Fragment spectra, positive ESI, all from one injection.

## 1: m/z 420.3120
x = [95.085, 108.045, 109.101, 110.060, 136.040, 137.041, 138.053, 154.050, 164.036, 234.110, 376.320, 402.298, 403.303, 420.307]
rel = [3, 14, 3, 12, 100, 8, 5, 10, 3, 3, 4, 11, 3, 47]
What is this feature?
[M+H]+ of C25H41NO4; probably 2-hydroxy-5-(octadecanoylamino)benzoic acid, CCCCCCCCCCCCCCCCCC(=O)Nc1ccc(O)c(C(=O)O)c1 or a near isomer. Likely class: Benzene and substituted derivatives. Estimated probability 0.76. Eluted at 758 s.
Assigned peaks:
108.045: C6H6NO+
110.060: C6H8NO+
136.040: C7H6NO2+
154.050: C7H8NO3+
420.307: C25H42NO4+ precursor
Structure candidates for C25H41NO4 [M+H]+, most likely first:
2-hydroxy-5-(octadecanoylamino)benzoic acid, CCCCCCCCCCCCCCCCCC(=O)Nc1ccc(O)c(C(=O)O)c1 (76%)
other (24%)

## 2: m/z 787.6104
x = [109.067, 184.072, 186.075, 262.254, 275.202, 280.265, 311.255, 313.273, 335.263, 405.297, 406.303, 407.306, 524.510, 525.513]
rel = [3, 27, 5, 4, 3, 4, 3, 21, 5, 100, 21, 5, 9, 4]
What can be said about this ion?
Ion formula probably C46H84NaO8+. Another ion of the same compound would help confirm this. Estimated probability 0.70. Eluted at 762 s.
Assigned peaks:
184.072: C9H12O4+•
313.273: C19H37O3+
405.297: C23H42NaO4+

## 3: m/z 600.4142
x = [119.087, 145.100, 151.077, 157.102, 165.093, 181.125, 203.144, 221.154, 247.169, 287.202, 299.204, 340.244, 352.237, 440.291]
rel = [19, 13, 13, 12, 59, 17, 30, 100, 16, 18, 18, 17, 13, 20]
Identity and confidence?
Fragments with one fitting formula: 157.102 C12H13+. Eluted at 769 s.

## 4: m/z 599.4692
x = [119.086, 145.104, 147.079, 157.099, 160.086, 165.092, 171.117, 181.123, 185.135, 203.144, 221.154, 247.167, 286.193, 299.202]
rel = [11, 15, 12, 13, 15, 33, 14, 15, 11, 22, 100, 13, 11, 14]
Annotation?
Ion formula probably C38H63O5+. This scan alone may not settle the call. Estimated probability 0.81. Eluted at 770 s.
Assigned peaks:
119.086: C9H11+
165.092: C10H13O2+
171.117: C13H15+
181.123: C11H17O2+
203.144: C14H19O+
221.154: C14H21O2+
286.193: C19H26O2+•
299.202: C20H27O2+

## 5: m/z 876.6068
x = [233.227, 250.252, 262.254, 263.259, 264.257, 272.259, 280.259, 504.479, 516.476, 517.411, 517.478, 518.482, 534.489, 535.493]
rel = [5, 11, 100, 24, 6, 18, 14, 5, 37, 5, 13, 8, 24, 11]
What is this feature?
A weak lead: Hex2Cer 34:2;O3, C46H85NO14, [M+H]+. Estimated probability 0.88. Eluted at 771 s.
Assigned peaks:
233.227: C17H29+
250.252: C17H32N+
262.254: C18H32N+
272.259: C16H34NO2+
504.479: C33H62NO2+
516.476: C34H62NO2+
517.411: C29H57O7+
534.489: C34H64NO3+

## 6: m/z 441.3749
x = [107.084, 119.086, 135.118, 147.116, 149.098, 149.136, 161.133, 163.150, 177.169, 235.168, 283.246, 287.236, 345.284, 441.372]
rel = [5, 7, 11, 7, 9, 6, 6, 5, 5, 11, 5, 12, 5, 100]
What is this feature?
C30H49O2+; most likely C30H48O2 as [M+H]+. No structure assigned. Eluted at 773 s.

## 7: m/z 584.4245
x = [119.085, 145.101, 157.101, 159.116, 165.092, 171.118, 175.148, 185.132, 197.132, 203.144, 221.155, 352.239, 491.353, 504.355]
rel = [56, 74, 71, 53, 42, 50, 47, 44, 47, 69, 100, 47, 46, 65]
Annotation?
Fragments with one fitting formula: 171.118 C13H15+, 159.116 C12H15+, 157.101 C12H13+, 145.101 C11H13+, 119.085 C9H11+. Eluted at 779 s.

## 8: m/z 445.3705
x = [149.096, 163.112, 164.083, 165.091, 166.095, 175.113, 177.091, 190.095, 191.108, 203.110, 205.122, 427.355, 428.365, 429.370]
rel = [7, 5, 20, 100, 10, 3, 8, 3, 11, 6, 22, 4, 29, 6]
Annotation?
C29H49O3+; most likely C29H48O3 as [M+H]+. No structure assigned. Likely class: Prenol lipids. Estimated probability 0.85. Eluted at 779 s.
Assigned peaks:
149.096: C10H13O+
163.112: C11H15O+
164.083: C10H12O2+•
165.091: C10H13O2+
177.091: C11H13O2+
205.122: C13H17O2+
428.365: C29H48O2+•
Structure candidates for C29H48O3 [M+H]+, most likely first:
Cc1c(C)c2c(c(C)c1O)CC(=O)C(C)(CCCC(C)CCCC(C)CCCC(C)C)O2 (17%)
Cc1c(C)c2c(c(C)c1O)CCC(C)(CCCC(C)CCCC(C)CCCC1(C)CO1)O2 (in silico) (6%)
other (77%)

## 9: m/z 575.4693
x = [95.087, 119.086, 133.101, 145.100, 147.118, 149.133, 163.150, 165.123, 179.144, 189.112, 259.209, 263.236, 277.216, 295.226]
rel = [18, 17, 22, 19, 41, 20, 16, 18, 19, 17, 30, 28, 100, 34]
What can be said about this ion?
The ion is C36H63O5+. This scan alone may not settle the call. Estimated probability 0.94. Eluted at 786 s.
Assigned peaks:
119.086: C9H11+
133.101: C10H13+
147.118: C11H15+
149.133: C11H17+
179.144: C12H19O+
189.112: C9H17O4+
263.236: C18H31O+
277.216: C18H29O2+
295.226: C18H31O3+

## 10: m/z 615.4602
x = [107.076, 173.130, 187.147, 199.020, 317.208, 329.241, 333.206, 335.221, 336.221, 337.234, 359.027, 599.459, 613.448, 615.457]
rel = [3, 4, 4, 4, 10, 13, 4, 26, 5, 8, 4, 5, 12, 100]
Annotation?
Ion formula probably C36H64NaO6+. This scan alone may not settle the call. Eluted at 789 s.

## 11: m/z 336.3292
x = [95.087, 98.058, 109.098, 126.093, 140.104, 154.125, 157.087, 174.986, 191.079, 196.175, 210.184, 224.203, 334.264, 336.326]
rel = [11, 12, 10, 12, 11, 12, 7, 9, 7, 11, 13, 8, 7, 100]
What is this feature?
The ion is C22H42NO+. This scan alone may not settle the call. Eluted at 790 s.

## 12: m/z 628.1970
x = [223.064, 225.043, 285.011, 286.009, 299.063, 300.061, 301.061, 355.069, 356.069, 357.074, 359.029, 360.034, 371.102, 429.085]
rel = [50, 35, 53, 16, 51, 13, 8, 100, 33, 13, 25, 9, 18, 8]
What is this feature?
Reads as siloxane background ion. Estimated probability 0.95. Eluted at 792 s.

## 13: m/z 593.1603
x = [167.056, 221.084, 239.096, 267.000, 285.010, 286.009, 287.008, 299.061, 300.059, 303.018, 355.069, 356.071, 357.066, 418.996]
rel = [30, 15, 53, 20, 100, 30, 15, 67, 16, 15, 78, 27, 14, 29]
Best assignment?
Reads as siloxane background ion. Estimated probability 0.95. Eluted at 794 s.

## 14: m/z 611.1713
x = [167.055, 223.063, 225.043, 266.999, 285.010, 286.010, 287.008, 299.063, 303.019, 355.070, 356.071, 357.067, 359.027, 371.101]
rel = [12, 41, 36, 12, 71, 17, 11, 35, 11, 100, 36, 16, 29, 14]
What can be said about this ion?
Reads as siloxane background ion. Estimated probability 0.95. Eluted at 795 s.

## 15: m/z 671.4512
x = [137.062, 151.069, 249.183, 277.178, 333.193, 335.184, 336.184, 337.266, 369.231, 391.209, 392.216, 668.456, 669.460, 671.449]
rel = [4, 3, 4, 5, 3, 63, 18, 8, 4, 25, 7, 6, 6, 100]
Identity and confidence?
Ion formula probably C38H64NaO8+. Estimated probability 0.66. Eluted at 796 s.
Assigned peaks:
249.183: C14H26NaO2+
277.178: C15H26NaO3+
333.193: C16H29O7+
391.209: C20H32NaO6+
392.216: C20H33NaO6+•
671.449: C38H64NaO8+ precursor

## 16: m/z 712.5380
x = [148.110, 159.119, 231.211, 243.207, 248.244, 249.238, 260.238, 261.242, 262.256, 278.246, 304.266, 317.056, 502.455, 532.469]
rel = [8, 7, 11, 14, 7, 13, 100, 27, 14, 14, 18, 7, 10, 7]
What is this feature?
Probably HexCer 34:3;O3, C40H73NO9, as [M+H]+. Estimated probability 0.74. Eluted at 798 s.
Assigned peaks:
231.211: C17H27+
260.238: C18H30N+

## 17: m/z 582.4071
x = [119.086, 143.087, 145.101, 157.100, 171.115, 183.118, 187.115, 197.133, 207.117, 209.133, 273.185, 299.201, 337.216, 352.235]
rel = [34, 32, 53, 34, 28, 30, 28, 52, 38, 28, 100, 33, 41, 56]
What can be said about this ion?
Fragments with one fitting formula: 145.101 C11H13+, 119.086 C9H11+. Eluted at 798 s.

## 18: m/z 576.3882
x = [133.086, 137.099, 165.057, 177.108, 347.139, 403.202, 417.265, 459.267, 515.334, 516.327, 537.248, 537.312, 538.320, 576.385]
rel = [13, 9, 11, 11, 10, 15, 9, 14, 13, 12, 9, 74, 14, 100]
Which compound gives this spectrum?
Not annotated. Eluted at 800 s.

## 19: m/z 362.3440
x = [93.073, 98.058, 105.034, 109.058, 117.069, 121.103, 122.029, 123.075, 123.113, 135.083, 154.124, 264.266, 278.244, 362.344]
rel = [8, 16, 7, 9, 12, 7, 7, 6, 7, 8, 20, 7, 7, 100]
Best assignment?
Ion formula probably C24H44NO+. This scan alone may not settle the call. Eluted at 804 s.

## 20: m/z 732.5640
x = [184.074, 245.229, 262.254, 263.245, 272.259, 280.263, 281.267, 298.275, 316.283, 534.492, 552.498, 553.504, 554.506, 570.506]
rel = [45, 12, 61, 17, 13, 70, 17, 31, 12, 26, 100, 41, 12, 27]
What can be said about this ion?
Neutral losses: C6H12O6 to 552.498. Eluted at 811 s.

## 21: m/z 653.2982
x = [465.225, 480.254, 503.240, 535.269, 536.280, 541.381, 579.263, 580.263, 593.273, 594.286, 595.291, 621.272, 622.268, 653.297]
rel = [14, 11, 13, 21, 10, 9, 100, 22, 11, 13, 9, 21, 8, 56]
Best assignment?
C37H41N4O7+; most likely C37H40N4O7 as [M+H]+. No structure assigned. Estimated probability 0.74. Eluted at 814 s.
Assigned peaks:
465.225: C26H31N3O5+•
480.254: C32H34NO3+
503.240: C29H33N3O5+•
536.280: C35H38NO4+
579.263: C34H35N4O5+
593.273: C35H37N4O5+
595.291: C35H39N4O5+
621.272: C36H37N4O6+
653.297: C37H41N4O7+ precursor

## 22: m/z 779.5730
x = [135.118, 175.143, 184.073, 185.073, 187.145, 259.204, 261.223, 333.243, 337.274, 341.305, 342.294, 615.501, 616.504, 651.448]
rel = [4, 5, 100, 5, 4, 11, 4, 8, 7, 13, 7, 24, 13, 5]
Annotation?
A weak lead: SM 39:6;O3, C44H79N2O7P, [M+H]+. Estimated probability 0.58. Eluted at 815 s.
Assigned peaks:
175.143: C8H19N2O2+
184.073: C5H15NO4P+
333.243: C21H33O3+
337.274: C21H37O3+
341.305: C21H41O3+
651.448: C36H64N2O6P+

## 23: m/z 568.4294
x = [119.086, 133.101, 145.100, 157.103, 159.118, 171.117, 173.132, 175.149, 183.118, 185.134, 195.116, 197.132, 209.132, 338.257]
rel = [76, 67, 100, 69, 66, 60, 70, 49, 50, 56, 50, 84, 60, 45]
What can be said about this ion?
Fragments with one fitting formula: 173.132 C13H17+, 171.117 C13H15+, 133.101 C10H13+, 119.086 C9H11+. Eluted at 817 s.

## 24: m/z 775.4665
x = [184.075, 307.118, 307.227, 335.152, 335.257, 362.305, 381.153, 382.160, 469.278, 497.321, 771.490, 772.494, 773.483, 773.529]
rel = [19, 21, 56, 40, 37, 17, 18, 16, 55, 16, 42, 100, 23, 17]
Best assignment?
Unassigned. Eluted at 830 s.

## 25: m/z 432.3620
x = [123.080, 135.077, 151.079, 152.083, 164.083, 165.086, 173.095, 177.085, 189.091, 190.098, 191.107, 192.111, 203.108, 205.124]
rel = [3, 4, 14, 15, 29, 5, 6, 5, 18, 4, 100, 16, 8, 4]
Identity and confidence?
Candidate ion formulas, none certain: C24H51NO3P+, score 0.18. Eluted at 833 s.

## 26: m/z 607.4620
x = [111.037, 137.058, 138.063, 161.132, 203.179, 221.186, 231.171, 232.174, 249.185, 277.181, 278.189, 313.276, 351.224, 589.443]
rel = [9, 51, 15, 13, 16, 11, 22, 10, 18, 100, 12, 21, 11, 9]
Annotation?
Ion formula probably C36H63O7+. This scan alone may not settle the call. Estimated probability 0.78. Eluted at 835 s.
Assigned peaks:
161.132: C12H17+
203.179: C15H23+
249.185: C16H25O2+
277.181: C17H25O3+
278.189: C17H26O3+•

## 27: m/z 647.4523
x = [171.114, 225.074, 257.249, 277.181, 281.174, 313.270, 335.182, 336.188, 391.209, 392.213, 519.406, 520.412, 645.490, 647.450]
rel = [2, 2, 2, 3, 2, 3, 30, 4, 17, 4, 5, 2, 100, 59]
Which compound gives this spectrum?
Ion formula probably C36H64NaO8+. Eluted at 836 s.

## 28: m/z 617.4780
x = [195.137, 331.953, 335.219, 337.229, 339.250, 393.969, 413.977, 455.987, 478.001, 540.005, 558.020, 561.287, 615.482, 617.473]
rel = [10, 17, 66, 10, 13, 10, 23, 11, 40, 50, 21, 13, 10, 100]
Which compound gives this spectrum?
No annotation. Eluted at 838 s.

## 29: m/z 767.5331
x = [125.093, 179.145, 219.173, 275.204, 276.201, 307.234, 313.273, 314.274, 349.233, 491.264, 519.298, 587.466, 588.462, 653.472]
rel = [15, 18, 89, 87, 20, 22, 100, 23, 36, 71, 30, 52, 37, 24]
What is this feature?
Neutral losses: C6H12O6 to 587.466. Eluted at 838 s.

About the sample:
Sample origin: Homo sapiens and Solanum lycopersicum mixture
Instrument: maXis
Run details: serum percent: 0; extract: 70/30 methanol/water, SPE Oasis HLB; material: mixture of human serum (NIST SRM 1950), human fecal extracts and tomato seedling extract
Data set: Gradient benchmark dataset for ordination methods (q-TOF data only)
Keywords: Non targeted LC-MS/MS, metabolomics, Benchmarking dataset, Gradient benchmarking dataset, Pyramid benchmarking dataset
